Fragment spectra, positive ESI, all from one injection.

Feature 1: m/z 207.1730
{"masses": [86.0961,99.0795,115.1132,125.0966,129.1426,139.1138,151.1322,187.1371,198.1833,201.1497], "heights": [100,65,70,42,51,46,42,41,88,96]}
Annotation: Small ions: 115.1132 C7H15O+. RT = 3.5 min

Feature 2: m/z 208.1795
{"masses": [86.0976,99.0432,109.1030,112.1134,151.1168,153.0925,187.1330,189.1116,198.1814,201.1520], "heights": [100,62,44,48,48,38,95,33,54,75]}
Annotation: Small ions: 112.1134 C7H14N+, 86.0976 C5H12N+. Often a marker: 86.0976 (leucine or isoleucine immonium); isomers are possible. RT = 3.5 min

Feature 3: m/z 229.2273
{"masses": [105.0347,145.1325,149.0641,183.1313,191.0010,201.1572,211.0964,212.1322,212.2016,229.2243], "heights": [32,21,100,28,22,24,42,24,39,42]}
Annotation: Mass differences fit NH3 to 212.2016. RT = 3.6 min

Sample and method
Species: Homo sapiens
Instrument: maXis
Extract: 80% methanol
Method: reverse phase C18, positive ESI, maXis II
Clinical group: deceased
Material: skin swab
Treatment: decomposition of donor body outdoors
Dataset: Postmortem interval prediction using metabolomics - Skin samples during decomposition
